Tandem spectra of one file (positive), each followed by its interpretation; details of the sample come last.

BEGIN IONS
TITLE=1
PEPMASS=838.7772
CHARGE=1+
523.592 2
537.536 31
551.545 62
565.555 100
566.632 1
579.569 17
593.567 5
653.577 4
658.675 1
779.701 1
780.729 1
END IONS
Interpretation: Best ion formula, uncertain: C52H104NO6+. A better scan would help confirm this. RT 70.7 min.

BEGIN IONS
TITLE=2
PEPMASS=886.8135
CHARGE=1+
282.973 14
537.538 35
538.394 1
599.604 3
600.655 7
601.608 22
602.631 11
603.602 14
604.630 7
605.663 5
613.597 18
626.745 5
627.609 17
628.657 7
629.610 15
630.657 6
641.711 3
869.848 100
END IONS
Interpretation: Best ion formula, uncertain: C57H108NO5+. A better scan would help confirm this. RT 70.7 min.

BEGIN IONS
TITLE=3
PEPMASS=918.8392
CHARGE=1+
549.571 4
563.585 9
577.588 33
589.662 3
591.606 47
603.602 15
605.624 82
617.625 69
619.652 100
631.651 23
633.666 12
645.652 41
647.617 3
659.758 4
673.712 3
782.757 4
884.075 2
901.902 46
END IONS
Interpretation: Best ion formula, uncertain: C58H112NO6+. RT 70.7 min.

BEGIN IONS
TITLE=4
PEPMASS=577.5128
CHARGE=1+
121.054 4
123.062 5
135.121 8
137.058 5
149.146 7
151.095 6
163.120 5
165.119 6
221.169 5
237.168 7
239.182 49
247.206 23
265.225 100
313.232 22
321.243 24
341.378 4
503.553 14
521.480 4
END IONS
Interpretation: Best ion formula, uncertain: C37H69O4+. A better scan would help confirm this. RT 70.8 min.

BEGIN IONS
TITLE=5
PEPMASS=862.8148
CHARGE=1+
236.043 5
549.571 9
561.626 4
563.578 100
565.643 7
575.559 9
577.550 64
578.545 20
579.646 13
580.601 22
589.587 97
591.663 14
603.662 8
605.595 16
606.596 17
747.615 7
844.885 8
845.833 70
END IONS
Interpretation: Ion formula C55H108NO5+; adduct and structure open. Class: Glycerolipids. A better scan would help confirm this. RT 70.8 min.
Fragment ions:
  m/z 577.550 C38H73O3+
  m/z 578.545 C37H72NO3+
  m/z 580.601 C38H78NO2+
  m/z 589.587 C40H77O2+

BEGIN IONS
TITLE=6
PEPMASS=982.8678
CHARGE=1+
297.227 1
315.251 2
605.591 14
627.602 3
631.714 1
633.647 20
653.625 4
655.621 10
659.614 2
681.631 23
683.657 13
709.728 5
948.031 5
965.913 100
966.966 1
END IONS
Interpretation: Best ion formula, uncertain: C63H116NO6+. A better scan would help confirm this. Some main peaks are unassigned, so the spectrum may be mixed. RT 70.8 min.

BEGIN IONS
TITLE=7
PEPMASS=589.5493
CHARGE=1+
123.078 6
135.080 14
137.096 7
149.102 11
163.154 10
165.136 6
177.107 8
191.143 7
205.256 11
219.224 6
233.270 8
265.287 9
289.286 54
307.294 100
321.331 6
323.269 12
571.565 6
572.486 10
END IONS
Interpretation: Best ion formula, uncertain: C39H73O3+. A better scan would help confirm this. Some main peaks are unassigned, so the spectrum may be mixed. RT 70.9 min.

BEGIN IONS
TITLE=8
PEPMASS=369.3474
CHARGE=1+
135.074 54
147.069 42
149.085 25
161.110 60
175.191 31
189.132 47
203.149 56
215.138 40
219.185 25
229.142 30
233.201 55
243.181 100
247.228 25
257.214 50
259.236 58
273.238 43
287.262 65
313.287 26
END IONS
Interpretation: Best ion formula, uncertain: C27H45+. A better scan would help confirm this. Some main peaks are unassigned, so the spectrum may be mixed. RT 70.9 min.

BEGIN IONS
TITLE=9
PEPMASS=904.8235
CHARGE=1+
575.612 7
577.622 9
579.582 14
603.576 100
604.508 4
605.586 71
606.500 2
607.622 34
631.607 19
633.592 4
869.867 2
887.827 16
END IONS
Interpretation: Ion formula C57H110NO6+; adduct and structure open. A better scan would help confirm this. RT 70.9 min.

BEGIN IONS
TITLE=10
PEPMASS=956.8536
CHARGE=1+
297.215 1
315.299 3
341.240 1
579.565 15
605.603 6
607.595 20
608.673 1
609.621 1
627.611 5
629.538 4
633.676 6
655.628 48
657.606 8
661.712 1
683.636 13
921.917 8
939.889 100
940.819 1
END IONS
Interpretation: Best ion formula, uncertain: C61H114NO6+. Some main peaks are unassigned, so the spectrum may be mixed. RT 71.0 min.

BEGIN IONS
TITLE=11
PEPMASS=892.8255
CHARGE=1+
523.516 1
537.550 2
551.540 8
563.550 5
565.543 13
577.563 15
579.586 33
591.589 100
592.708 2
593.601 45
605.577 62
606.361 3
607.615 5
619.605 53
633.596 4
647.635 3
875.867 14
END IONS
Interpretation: Best ion formula, uncertain: C56H110NO6+. A better scan would help confirm this. RT 71.1 min.

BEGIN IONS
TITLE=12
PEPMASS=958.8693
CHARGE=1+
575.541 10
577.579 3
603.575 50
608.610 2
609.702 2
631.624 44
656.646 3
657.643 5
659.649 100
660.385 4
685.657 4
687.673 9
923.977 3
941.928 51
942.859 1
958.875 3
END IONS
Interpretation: Best ion formula, uncertain: C61H116NO6+. A better scan would help confirm this. RT 71.1 min.

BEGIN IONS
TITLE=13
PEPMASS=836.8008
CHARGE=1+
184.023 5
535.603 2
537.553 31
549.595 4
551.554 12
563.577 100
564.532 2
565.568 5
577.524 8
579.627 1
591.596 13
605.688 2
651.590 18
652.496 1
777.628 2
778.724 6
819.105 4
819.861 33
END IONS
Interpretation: Best ion formula, uncertain: C53H106NO5+. A better scan would help confirm this. RT 71.1 min.

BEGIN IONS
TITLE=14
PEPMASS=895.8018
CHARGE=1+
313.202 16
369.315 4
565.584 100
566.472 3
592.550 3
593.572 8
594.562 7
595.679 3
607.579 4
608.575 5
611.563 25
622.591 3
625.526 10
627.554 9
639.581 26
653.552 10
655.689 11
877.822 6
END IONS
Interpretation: Ion formula C59H107O5+; adduct and structure open. A better scan would help confirm this. Some main peaks are unassigned, so the spectrum may be mixed. RT 71.1 min.

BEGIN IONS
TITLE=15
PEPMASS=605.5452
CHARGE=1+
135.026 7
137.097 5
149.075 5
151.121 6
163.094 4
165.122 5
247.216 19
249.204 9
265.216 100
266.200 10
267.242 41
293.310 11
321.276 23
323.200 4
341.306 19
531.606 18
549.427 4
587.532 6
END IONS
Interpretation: Ion formula C39H73O4+; adduct and structure open. A better scan would help confirm this. RT 71.1 min.

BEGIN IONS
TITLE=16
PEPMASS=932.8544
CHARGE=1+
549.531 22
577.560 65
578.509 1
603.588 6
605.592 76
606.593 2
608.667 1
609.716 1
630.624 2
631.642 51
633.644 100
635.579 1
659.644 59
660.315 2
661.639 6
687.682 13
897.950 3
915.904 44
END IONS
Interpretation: Ion formula C59H114NO6+; adduct and structure open. A better scan would help confirm this. RT 71.2 min.

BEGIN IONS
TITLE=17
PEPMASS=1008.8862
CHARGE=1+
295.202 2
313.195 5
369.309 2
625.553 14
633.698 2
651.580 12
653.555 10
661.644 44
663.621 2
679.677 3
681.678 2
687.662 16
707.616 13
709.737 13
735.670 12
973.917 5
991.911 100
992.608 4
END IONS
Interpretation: Best ion formula, uncertain: C65H118NO6+. RT 71.3 min.
Fragment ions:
  m/z 625.553 C42H73O3+
  m/z 661.644 C44H85O3+
  m/z 707.616 C47H81NO3+•
  m/z 709.737 C47H97O3+

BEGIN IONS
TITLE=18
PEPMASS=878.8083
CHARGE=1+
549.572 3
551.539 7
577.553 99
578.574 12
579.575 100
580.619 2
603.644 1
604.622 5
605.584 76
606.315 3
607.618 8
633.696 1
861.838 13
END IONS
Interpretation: Best ion formula, uncertain: C55H108NO6+. A better scan would help confirm this. RT 71.4 min.
Fragment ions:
  m/z 577.553 C38H73O3+
  m/z 605.584 C40H77O3+

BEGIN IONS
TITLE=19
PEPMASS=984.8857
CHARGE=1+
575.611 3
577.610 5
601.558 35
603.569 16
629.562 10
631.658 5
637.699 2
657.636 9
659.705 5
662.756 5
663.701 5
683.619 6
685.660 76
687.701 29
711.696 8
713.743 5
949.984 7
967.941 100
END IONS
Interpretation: Best ion formula, uncertain: C63H118NO6+. RT 71.4 min.

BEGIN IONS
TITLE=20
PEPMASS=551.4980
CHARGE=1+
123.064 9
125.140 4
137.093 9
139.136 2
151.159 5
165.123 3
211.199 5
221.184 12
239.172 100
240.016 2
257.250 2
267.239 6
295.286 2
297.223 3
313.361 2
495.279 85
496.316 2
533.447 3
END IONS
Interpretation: Ion formula C35H67O4+; adduct and structure open. A better scan would help confirm this. RT 71.5 min.

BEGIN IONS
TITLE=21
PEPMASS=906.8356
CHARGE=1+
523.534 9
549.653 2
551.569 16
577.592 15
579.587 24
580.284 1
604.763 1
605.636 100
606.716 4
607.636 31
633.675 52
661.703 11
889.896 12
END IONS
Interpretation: Best ion formula, uncertain: C57H112NO6+. A better scan would help confirm this. RT 71.6 min.

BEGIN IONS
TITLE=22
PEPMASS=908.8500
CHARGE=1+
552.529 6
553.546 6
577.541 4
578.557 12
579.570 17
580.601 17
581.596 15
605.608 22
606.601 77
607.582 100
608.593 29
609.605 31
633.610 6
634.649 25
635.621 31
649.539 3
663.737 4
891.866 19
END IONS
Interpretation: Best ion formula, uncertain: C57H112NO6+. The selected precursor is its M+2 isotope peak. RT 71.7 min.

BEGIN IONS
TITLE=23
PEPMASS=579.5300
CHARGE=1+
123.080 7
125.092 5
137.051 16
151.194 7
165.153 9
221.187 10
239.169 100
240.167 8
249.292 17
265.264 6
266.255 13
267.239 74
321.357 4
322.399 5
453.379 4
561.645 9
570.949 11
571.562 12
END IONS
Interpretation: Ion formula C37H71O4+; adduct and structure open. A better scan would help confirm this. RT 71.8 min.

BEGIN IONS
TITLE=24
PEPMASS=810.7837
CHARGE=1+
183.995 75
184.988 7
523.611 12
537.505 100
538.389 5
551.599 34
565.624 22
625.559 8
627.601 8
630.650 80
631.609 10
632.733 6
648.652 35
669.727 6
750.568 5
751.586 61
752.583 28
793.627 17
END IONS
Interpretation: Best ion formula, uncertain: C51H104NO5+. RT 71.9 min.

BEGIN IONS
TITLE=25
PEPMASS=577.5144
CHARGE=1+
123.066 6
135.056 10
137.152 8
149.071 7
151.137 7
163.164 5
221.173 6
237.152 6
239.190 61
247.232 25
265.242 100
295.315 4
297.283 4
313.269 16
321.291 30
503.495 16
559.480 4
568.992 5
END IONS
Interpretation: Best ion formula, uncertain: C37H69O4+. RT 71.9 min.

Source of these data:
Species: Homo sapiens
Instrument: LTQ Orbitrap Velos
Preparation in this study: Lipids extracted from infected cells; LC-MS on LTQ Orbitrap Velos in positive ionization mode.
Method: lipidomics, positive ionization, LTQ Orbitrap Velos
Time: 24 h post-infection
Treatment: mock infection
Strain: 2B4
Dose: MOI 5
Material: cells
Dataset: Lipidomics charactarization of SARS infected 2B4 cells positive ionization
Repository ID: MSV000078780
